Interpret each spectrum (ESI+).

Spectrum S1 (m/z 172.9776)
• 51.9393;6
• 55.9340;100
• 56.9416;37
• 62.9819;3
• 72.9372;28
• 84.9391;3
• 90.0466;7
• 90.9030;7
Reads as inorganic or metal-containing ion. (p = 0.80). Retention time: 0.0 min.

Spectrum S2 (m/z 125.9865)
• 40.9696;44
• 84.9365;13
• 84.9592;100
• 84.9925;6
Reads as inorganic or metal-containing ion. (p = 0.80). Retention time: 0.0 min.

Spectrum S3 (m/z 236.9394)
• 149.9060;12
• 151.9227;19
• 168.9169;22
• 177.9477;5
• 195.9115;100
Reads as inorganic or metal-containing ion. (p = 0.80). Retention time: 0.0 min.

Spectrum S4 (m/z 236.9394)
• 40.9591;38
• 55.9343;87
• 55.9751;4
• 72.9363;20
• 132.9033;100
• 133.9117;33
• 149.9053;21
Reads as inorganic or metal-containing ion. (p = 0.80). Retention time: 0.1 min.

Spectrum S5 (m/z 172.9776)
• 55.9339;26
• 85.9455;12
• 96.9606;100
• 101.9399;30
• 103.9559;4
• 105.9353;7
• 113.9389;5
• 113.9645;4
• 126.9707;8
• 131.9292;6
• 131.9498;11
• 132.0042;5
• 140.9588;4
Reads as inorganic or metal-containing ion. (p = 0.80). Retention time: 0.1 min.

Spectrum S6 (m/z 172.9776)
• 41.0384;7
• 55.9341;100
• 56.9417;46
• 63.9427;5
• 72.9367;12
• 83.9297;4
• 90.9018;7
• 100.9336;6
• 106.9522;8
Reads as inorganic or metal-containing ion. (p = 0.80). Retention time: 0.1 min.

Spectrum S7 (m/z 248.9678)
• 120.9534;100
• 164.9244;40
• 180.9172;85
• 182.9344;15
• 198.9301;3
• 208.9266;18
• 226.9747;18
Reads as inorganic or metal-containing ion. (p = 0.80). Retention time: 0.1 min.

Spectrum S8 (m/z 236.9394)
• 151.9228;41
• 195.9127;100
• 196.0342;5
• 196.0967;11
Reads as inorganic or metal-containing ion. (p = 0.65). Retention time: 0.1 min.

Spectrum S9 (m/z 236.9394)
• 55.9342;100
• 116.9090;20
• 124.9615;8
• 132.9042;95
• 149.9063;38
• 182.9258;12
Reads as inorganic or metal-containing ion. (p = 0.80). Retention time: 0.1 min.

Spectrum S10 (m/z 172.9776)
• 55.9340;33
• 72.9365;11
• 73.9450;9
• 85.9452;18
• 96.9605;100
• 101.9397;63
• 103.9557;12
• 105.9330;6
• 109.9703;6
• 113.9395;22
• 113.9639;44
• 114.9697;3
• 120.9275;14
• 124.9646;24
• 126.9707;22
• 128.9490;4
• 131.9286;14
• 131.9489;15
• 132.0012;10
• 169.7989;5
Reads as inorganic or metal-containing ion. (p = 0.80). Retention time: 0.1 min.

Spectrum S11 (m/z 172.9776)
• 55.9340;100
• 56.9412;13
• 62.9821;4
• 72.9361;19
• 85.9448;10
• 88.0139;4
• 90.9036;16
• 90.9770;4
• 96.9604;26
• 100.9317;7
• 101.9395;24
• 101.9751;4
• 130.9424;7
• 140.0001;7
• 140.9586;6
Reads as inorganic or metal-containing ion. (p = 0.80). Retention time: 0.1 min.

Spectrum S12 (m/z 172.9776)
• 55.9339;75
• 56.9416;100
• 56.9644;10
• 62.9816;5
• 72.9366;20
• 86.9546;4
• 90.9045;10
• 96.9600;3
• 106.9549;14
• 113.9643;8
Reads as inorganic or metal-containing ion. (p = 0.80). Retention time: 0.1 min.

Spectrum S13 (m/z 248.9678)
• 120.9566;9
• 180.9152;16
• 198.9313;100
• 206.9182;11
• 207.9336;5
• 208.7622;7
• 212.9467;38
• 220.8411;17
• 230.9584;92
Reads as inorganic or metal-containing ion. (p = 0.80). Retention time: 0.1 min.

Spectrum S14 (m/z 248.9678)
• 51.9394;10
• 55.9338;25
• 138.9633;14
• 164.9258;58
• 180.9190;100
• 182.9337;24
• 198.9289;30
Reads as inorganic or metal-containing ion. (p = 0.80). Retention time: 0.1 min.

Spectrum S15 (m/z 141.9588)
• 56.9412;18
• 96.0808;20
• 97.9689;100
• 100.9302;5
Reads as inorganic or metal-containing ion. (p = 0.65). Retention time: 0.1 min.

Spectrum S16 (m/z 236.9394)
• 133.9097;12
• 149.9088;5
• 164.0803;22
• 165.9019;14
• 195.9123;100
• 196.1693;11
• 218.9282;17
Reads as inorganic or metal-containing ion. A better scan would help confirm this. (p = 0.78). Retention time: 0.1 min.

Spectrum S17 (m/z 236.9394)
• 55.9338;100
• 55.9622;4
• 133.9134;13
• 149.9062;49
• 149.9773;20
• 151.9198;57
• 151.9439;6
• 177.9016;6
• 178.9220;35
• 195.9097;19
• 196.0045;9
Reads as inorganic or metal-containing ion. (p = 0.80). Retention time: 0.1 min.

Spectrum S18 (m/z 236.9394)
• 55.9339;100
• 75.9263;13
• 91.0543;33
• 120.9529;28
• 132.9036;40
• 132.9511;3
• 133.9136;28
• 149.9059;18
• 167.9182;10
Reads as inorganic or metal-containing ion. (p = 0.80). Retention time: 0.1 min.

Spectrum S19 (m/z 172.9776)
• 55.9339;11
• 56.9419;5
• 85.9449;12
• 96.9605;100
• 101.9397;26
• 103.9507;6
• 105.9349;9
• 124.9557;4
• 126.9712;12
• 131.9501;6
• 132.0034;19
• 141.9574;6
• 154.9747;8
Reads as inorganic or metal-containing ion. (p = 0.80). Retention time: 0.1 min.

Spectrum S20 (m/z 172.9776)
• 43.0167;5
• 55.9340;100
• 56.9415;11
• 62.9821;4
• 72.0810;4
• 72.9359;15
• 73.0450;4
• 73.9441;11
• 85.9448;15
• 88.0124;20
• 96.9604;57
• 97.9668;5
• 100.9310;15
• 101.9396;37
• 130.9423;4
Reads as inorganic or metal-containing ion. (p = 0.80). Retention time: 0.1 min.

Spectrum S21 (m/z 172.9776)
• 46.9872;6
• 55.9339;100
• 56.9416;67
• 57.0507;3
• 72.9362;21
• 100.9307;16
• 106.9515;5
Reads as inorganic or metal-containing ion. (p = 0.80). Retention time: 0.1 min.

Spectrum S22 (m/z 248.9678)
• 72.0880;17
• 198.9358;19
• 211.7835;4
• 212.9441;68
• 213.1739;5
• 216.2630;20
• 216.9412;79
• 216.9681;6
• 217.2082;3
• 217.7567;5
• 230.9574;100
Reads as inorganic or metal-containing ion. (p = 0.80). Retention time: 0.1 min.

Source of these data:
Acquired on: 6545 Q-TOF LC/MS
Sample: run type: blank
Dataset: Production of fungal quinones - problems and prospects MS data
